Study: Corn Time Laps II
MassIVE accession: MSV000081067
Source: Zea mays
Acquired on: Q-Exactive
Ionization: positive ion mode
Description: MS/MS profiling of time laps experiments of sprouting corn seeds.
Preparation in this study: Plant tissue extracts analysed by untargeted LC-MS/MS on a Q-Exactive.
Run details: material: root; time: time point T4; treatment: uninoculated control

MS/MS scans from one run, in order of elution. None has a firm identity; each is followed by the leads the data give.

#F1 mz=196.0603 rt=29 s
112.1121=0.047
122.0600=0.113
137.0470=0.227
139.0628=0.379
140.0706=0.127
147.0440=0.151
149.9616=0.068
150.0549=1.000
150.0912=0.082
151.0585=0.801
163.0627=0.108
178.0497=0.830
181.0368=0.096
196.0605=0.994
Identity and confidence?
Likely formula C9H9NO4 ([M+H]+, ion C9H10NO4+). (p = 0.89).
Candidates for C9H9NO4 [M+H]+, with the chance of each: 2-Hydroxy-7-methoxy-2H-1,4-benzoxazin-3(4H)-one, COc1ccc2c(c1)OC(O)C(=O)N2, p=0.52; something else, p=0.48
Peak assignments: 122.0600 = C7H8NO+ (C2H2O3 lost); 137.0470 = C7H7NO2+•; 139.0628 = C7H9NO2+•; 140.0706 = C7H10NO2+ (C2O2 lost); 150.0549 = C8H8NO2+ (CH2O2 lost); 178.0497 = C9H8NO3+ (H2O lost); 196.0605 = precursor

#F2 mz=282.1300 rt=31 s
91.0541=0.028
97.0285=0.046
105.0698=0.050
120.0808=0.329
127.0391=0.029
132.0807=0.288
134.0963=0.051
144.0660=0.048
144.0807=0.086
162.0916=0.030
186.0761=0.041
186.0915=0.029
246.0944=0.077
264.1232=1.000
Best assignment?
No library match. Formula: undetermined. By mass alone: 144.0807 C10H10N+, 132.0807 C9H10N+, 120.0808 C8H10N+, 105.0698 C8H9+.

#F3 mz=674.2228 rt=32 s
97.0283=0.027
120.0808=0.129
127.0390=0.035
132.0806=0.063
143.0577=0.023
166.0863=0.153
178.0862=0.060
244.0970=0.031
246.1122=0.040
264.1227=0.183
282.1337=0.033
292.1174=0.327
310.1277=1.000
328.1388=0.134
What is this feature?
Likely formula C27H41NO17 ([M+Na]+, ion C27H41NNaO17+). This ion alone may not settle the call. (p = 0.76).
Peak assignments: 120.0808 = C8H10N+; 132.0806 = C9H10N+; 166.0863 = C9H12NO2+; 178.0862 = C10H12NO2+; 246.1122 = C14H16NO3+; 264.1227 = C14H18NO4+; 292.1174 = C15H18NO5+; 328.1388 = C15H22NO7+

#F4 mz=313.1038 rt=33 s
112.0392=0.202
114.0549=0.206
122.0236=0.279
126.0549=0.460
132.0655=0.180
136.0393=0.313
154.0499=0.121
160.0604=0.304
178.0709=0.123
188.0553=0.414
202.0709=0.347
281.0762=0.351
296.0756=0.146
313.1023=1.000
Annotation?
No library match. Candidate ion formulas, none certain: C13H17N2O7+ (100% of fragment height). If right, neutral C13H16N2O7, [M+H]+. If C13H17N2O7+: assigned ions: 296.0756 C13H14NO7+, 281.0762 C12H13N2O6+, 202.0709 C8H12NO5+, 188.0553 C7H10NO5+, 178.0709 C6H12NO5+, 160.0604 C6H10NO4+, 154.0499 C7H8NO3+, 136.0393 C7H6NO2+, 132.0655 C5H10NO3+, 126.0549 C6H8NO2+, 122.0236 C6H4NO2+, 114.0549 C5H8NO2+, 112.0392 C5H6NO2+.

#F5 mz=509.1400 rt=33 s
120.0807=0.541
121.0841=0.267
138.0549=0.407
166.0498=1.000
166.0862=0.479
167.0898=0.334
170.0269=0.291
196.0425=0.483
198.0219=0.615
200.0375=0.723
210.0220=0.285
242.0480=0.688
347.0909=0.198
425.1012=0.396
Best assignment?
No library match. Candidate ion formulas, none certain: C17H30N2NaO12S+ (96% of fragment height). By mass alone: 120.0807 C8H10N+.

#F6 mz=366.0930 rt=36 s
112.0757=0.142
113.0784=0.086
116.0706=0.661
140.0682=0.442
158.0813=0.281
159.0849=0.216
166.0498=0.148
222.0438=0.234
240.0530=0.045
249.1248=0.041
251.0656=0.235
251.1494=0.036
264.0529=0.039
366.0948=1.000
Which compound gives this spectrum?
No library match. Formula: undetermined. By mass alone: 158.0813 C7H12NO3+, 116.0706 C5H10NO2+.

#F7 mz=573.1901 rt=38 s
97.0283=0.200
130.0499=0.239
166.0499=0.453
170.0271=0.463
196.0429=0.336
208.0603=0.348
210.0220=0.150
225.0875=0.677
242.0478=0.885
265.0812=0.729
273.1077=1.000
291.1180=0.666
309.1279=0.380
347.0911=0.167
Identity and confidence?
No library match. Candidate ion formulas, none certain: C28H33N2O9S+ (100% of fragment height). By mass alone: 130.0499 C5H8NO3+.

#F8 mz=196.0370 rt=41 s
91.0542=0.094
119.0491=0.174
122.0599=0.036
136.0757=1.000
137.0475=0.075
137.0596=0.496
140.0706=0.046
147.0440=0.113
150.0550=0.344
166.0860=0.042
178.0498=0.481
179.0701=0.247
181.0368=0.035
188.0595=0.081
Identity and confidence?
Ion formula C7H11KNO3+; adduct and structure open. This ion alone may not settle the call. Much of the strong signal is not assigned to this ion.
